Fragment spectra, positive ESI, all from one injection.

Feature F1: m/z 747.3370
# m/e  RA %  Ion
70.0660  41  C4H8N+
72.0816  3
81.0341  2
84.0453  4
86.0974  7  C5H12N+
97.0290  2
102.0553  2
110.0717  2
116.0711  4
120.0814  50  C8H10N+
136.0761  2
166.0869  100  C9H12NO2+
181.0977  49  C9H13N2O2+
209.0928  65  C10H13N2O3+
209.1156  3
213.1240  3
217.1349  2
227.1031  3
263.1396  10  C14H19N2O3+
356.1588  4
ID: Tentative composition C38H47N6O10+. Retention time: 8.4 min.
Chance of each structure for C19H23N3O5 [2M+H]+: O=C1CCC(C(=O)NC(Cc2ccccc2)C(=O)N2CCCC2C(=O)O)N1 0.07; O=C1CCC(C(=O)N2CCCC2C(=O)NC(Cc2ccccc2)C(=O)O)N1 (in silico) 0.03; none of these 0.90

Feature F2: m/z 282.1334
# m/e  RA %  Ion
70.0661  4
72.0814  3
86.0973  4
120.0809  3
121.0287  3
124.0763  4  C7H10NO+
152.0706  4  C8H10NO2+
154.0865  4  C8H12NO2+
166.1227  3
176.0724  3
177.1032  4
178.1058  4
195.1120  7
196.1162  5
208.0977  4  C11H14NO3+
218.0817  3
236.1280  3
254.0820  6
264.1235  100  C14H18NO4+
264.1481  3
265.1259  6
282.1340  85  C14H20NO5+ precursor
ID: Likely formula C14H19NO5 ([M+H]+, ion C14H20NO5+). Retention time: 8.4 min.

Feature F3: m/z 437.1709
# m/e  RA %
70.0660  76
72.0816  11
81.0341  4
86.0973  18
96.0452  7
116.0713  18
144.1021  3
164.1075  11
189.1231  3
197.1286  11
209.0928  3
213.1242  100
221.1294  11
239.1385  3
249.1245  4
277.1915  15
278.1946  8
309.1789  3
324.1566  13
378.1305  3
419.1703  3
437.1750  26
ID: Small ions: 164.1075 C10H14NO+, 116.0713 C5H10NO2+, 96.0452 C5H6NO+, 86.0973 C5H12N+, 72.0816 C4H10N+, 70.0660 C4H8N+. Formula candidates: C19H30N2NaO6S+ (92% of fragment height). Retention time: 8.4 min.

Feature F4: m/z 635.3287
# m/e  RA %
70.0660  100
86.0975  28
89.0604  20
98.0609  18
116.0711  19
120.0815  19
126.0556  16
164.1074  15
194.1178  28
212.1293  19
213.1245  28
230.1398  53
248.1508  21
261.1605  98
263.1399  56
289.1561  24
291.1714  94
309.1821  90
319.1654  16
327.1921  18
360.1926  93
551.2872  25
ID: Small ions: 164.1074 C10H14NO+, 126.0556 C6H8NO2+, 120.0815 C8H10N+, 116.0711 C5H10NO2+, 98.0609 C5H8NO+, 89.0604 C4H9O2+, 70.0660 C4H8N+. Retention time: 8.4 min.

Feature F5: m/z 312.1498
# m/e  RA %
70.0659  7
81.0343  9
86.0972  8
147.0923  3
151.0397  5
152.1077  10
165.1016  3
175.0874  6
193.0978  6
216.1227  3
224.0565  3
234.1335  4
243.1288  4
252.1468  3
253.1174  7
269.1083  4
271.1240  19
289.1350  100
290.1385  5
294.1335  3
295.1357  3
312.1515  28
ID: Small ions: 152.1077 C9H14NO+, 86.0972 C5H12N+, 81.0343 C5H5O+, 70.0659 C4H8N+. Retention time: 8.4 min.

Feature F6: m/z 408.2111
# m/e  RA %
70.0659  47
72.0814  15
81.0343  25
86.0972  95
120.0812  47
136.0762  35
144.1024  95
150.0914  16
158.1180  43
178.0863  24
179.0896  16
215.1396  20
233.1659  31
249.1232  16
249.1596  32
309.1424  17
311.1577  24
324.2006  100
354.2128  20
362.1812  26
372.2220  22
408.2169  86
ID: Small ions: 158.1180 C8H16NO2+, 144.1024 C7H14NO2+, 136.0762 C8H10NO+, 120.0812 C8H10N+, 86.0972 C5H12N+, 81.0343 C5H5O+, 72.0814 C4H10N+, 70.0659 C4H8N+. Retention time: 8.4 min.

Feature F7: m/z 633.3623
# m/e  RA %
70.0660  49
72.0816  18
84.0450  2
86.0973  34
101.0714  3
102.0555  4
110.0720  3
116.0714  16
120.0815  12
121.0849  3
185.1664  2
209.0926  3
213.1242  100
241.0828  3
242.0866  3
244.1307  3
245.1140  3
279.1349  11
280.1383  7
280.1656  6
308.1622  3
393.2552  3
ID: Small ions: 120.0815 C8H10N+, 116.0714 C5H10NO2+, 86.0973 C5H12N+, 72.0816 C4H10N+, 70.0660 C4H8N+. Retention time: 8.4 min.

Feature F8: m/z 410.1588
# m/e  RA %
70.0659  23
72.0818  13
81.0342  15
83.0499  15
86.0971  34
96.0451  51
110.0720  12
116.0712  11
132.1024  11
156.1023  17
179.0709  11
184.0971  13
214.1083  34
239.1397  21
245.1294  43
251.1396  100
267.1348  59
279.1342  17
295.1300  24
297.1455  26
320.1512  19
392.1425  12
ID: Small ions: 156.1023 C8H14NO2+, 132.1024 C6H14NO2+, 116.0712 C5H10NO2+, 110.0720 C5H8N3+, 96.0451 C5H6NO+, 86.0971 C5H12N+, 83.0499 C5H7O+, 81.0342 C5H5O+, 70.0659 C4H8N+. Formula candidates: C15H28N3O8S+ (89% of fragment height). Retention time: 8.4 min.

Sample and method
Source given for the study: cereal vinegar sediment (food)
Mass spectrometer: Q Exactive HF-X
This injection: method: positive mode, HSS T3, Q Exactive HF-X; extract: 80% methanol; material: cereal vinegar sediment
Data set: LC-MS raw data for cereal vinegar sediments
